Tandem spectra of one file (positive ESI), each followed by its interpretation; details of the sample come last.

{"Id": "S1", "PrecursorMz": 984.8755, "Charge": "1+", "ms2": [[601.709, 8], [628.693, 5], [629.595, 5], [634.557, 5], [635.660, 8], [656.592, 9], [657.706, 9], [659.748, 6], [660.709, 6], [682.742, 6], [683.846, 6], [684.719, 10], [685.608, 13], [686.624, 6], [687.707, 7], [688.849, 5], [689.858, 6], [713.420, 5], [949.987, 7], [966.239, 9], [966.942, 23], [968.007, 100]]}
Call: Tentative composition C63H116NO6+. What was isolated is the M+2 isotope of that ion. tR 72.1 min.

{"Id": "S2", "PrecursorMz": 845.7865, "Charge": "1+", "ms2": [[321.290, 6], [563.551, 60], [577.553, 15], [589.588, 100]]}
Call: Tentative composition C55H105O5+. This scan alone may not settle the call. tR 72.2 min.

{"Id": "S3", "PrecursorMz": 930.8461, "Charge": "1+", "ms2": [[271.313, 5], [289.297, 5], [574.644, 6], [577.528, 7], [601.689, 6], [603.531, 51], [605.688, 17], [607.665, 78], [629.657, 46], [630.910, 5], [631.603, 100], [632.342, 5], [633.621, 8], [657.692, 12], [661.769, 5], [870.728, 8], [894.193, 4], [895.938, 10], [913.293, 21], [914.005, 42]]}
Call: Tentative composition C60H113O6+. What was isolated is the M+1 isotope of that ion. tR 72.3 min.

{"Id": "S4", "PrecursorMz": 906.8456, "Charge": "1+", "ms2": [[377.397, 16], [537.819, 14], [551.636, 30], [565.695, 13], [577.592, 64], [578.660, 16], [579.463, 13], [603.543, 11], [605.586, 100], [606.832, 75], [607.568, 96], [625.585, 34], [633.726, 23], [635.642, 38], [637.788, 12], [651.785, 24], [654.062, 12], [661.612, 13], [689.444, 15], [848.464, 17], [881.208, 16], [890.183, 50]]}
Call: Tentative composition C58H113O6+. What was isolated is the M+1 isotope of that ion. tR 72.8 min.

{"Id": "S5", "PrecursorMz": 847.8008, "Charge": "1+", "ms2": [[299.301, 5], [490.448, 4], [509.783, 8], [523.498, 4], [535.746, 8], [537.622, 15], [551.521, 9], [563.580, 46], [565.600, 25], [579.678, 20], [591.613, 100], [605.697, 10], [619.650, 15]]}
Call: Tentative composition C55H107O5+. This scan alone may not settle the call. tR 72.8 min.

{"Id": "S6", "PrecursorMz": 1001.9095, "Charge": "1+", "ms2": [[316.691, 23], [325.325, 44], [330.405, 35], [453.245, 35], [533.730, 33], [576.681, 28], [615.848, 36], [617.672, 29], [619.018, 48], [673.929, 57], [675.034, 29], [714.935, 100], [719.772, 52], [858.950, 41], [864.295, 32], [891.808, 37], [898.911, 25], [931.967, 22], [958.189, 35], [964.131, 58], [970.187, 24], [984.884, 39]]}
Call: Tentative composition C63H121N2O6+. Another ion of the same compound would help confirm this. tR 73.0 min.

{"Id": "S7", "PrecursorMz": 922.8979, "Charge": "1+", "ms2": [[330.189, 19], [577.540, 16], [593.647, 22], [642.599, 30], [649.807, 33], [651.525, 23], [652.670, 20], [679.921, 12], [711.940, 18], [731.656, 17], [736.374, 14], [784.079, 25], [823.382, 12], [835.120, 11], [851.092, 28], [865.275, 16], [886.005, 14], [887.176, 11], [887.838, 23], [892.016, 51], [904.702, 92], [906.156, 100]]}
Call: Tentative composition C59H118NO5+. What was isolated is the M+2 isotope of that ion. tR 73.9 min.

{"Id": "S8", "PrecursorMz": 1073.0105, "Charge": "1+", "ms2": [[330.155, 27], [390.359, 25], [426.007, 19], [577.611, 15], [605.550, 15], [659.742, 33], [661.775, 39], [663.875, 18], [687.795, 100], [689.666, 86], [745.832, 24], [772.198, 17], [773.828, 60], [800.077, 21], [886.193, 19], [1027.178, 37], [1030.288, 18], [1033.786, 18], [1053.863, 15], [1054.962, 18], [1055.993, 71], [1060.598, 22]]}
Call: Tentative composition C69H134NO6+. tR 75.1 min.

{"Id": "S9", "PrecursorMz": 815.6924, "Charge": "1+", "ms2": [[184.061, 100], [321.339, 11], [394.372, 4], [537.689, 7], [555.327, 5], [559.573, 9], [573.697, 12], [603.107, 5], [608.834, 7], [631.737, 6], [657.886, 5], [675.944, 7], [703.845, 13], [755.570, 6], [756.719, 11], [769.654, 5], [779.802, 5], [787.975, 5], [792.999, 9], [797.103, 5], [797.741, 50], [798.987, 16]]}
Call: Tentative composition C47H96N2O6P+. tR 75.6 min.

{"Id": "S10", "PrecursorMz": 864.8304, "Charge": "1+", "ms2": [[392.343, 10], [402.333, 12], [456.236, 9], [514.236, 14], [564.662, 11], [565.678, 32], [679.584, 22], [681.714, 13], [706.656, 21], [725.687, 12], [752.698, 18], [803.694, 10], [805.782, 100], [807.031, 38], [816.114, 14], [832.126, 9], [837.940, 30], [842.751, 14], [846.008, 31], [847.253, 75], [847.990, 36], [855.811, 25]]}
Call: Tentative composition C55H110NO5+. tR 75.7 min.

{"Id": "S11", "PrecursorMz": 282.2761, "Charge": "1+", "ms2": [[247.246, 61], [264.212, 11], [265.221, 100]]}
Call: Ion formula C18H36NO+; adduct and structure open. This scan alone may not settle the call. Much of the strong signal is not assigned to this ion. tR 76.2 min.

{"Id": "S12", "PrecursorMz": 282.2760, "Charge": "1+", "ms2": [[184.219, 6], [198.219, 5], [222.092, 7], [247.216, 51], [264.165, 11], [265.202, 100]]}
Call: Ion formula C18H36NO+; adduct and structure open. This scan alone may not settle the call. Much of the strong signal is not assigned to this ion. tR 77.5 min.

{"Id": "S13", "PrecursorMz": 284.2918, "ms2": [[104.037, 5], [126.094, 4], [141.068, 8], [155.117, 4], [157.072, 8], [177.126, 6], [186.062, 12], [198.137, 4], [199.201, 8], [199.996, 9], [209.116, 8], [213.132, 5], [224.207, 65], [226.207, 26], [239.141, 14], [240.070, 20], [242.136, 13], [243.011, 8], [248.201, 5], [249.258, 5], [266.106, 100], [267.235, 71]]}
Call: Tentative composition C18H38NO+. Much of the strong signal is not assigned to this ion. tR 77.5 min.

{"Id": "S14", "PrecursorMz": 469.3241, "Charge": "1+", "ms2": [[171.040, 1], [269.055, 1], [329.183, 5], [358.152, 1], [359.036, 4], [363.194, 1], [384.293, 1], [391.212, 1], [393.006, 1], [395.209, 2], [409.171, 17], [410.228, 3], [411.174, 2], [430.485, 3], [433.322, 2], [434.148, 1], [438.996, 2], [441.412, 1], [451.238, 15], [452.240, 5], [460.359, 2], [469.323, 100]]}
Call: Tentative composition C28H46NaO4+. This scan alone may not settle the call. tR 79.4 min.

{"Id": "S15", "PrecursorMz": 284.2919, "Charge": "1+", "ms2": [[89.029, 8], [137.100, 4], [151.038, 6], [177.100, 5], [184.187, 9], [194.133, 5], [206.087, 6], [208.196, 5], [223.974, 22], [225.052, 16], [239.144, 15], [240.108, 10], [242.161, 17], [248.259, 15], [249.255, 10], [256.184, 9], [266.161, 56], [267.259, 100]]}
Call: Tentative composition C18H38NO+. Much of the strong signal is not assigned to this ion. tR 79.8 min.

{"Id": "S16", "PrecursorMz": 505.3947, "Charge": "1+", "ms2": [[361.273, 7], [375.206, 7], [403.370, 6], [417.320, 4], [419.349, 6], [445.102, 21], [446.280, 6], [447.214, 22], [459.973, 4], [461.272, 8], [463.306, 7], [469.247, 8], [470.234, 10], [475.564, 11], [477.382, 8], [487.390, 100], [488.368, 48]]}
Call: Tentative composition C30H53N2O4+. tR 80.2 min.

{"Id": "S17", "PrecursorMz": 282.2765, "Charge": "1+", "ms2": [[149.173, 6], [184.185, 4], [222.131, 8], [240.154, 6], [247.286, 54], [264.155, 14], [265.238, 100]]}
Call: Ion formula C18H36NO+; adduct and structure open. tR 80.3 min.

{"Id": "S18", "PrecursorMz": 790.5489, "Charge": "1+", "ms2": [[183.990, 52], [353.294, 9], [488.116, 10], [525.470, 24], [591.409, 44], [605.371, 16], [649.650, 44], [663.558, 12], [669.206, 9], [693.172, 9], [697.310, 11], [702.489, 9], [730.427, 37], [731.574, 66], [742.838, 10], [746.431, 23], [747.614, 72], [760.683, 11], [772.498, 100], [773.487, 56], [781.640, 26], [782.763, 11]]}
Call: Tentative composition C42H81NO10P+. This scan alone may not settle the call. tR 81.8 min.

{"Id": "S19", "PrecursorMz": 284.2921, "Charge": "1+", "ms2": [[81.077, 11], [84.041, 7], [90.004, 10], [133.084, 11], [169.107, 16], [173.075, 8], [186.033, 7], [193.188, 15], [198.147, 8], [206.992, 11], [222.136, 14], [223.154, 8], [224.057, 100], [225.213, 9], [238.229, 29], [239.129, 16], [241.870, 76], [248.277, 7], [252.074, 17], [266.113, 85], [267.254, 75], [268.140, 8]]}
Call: Tentative composition C18H38NO+. Much of the strong signal is not assigned to this ion. tR 82.9 min.

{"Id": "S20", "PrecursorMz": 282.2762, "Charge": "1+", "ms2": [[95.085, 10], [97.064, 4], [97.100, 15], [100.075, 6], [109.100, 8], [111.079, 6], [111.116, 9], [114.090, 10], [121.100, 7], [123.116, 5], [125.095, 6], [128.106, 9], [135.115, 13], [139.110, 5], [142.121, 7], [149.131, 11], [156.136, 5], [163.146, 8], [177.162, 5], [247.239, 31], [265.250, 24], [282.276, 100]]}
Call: A weak lead: FA 18:1 amide, C18H35NO, [M+H]+. tR 83.4 min.
Fragment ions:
95.085: C7H11+
97.064: C6H9O+
97.100: C7H13+
100.075: C5H10NO+
109.100: C8H13+
111.079: C7H11O+
111.116: C8H15+
114.090: C6H12NO+
121.100: C9H13+
123.116: C9H15+
125.095: C8H13O+
128.106: C7H14NO+
135.115: C10H15+
139.110: C9H15O+
142.121: C8H16NO+
149.131: C11H17+
156.136: C9H18NO+
247.239: C18H31+ (H2O + NH3 lost)
265.250: C18H33O+ (NH3 lost)
282.276: precursor

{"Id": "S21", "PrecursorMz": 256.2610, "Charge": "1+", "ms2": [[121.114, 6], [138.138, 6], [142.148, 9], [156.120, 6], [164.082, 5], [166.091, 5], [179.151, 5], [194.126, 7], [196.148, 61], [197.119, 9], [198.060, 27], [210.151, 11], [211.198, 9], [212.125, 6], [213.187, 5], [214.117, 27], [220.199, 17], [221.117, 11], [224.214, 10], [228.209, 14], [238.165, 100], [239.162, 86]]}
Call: Tentative composition C16H34NO+. Much of the strong signal is not assigned to this ion. tR 83.5 min.

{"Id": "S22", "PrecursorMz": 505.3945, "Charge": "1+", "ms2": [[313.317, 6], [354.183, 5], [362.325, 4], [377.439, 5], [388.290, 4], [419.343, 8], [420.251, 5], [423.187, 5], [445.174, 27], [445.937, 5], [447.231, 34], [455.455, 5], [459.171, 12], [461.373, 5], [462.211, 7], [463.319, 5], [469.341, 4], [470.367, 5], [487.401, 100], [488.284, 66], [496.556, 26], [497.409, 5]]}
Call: Tentative composition C30H53N2O4+. This scan alone may not settle the call. Much of the strong signal is not assigned to this ion. tR 84.3 min.

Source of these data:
Source: Homo sapiens
MS platform: LTQ Orbitrap Velos
Preparation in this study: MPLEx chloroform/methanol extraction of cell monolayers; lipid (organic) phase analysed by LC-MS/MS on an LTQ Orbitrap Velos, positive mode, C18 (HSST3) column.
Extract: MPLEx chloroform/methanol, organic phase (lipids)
Strain: Calu-3
Time: 12 h
Method: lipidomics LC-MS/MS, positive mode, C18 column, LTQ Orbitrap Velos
Treatment: pandemic H1N1 influenza virus (Cal04)
Material: cultured lung cells, lipid extract
Dataset: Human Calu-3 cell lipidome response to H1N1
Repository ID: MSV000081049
